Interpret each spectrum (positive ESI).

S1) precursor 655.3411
70.0655 <3>, 86.0965 <35> "C5H12N+", 110.0713 <47> "C5H8N3+", 156.0768 <100> "C6H10N3O2+", 157.0808 <3>, 157.1337 <32> "C8H17N2O+"
185.1285 <17> "C9H17N2O2+", 203.0665 <3>, 225.1958 <5> "C13H25N2O+", 251.1500 <5>, 269.1606 <13>, 316.1509 <3>
387.1879 <5>, 655.3417 <6> "C28H47N8O10+ (precursor)"
-> C28H47N8O10+; most likely C28H46N8O10 as [M+H]+. No structure assigned. Retention time: 1.7 min.

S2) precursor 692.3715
70.0654 <100> "C4H8N+", 115.0869 <12> "C5H11N2O+", 136.0755 <63> "C8H10NO+", 138.0661 <22> "C6H8N3O+", 155.0813 <38> "C7H11N2O2+", 201.1232 <19> "C9H17N2O3+"
219.1349 <9>, 256.1299 <23>, 261.1235 <26> "C14H17N2O3+", 303.1446 <98>, 320.1703 <28> "C14H26NO7+", 355.1991 <9>
373.2081 <20>, 692.3761 <59> "C31H50N9O9+ (precursor)"
-> C31H50N9O9+; most likely C31H49N9O9 as [M+H]+. No structure assigned. Retention time: 1.8 min.
Possible structures for C31H49N9O9 [M+H]+ (probability): CC(C)C(NC(=O)C(NC(=O)CNC(=O)C1CCCN1C(=O)C(CCCNC(=N)N)NC(=O)C(N)Cc1ccc(O)cc1)C(C)O)C(=O)O (in silico) (0.14); other (0.86)

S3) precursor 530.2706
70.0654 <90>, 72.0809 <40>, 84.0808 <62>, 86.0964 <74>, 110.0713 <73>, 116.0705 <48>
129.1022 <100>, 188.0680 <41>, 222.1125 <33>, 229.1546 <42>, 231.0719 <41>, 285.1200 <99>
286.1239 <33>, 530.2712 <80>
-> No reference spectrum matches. Candidate ion formulas, none certain: C24H40N3O10+ (96% of fragment height). Small ions: 129.1022 C6H13N2O+, 116.0705 C5H10NO2+, 110.0713 C5H8N3+, 86.0964 C5H12N+, 84.0808 C5H10N+, 72.0809 C4H10N+, 70.0654 C4H8N+. Commonly read as 110.0713 (histidine immonium), 86.0964 (leucine or isoleucine immonium), 84.0808 (lysine or pipecolate immonium), though other structures fit. Retention time: 1.8 min.

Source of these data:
Organism: Homo sapiens
Acquired on: Q Exactive
Preparation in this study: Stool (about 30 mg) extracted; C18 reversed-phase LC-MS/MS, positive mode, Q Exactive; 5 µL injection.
Run details: clinical group: inflammatory bowel disease; method: C18 reversed-phase, positive mode, Q Exactive; material: feces
Dataset: SEED - Hyperbaric
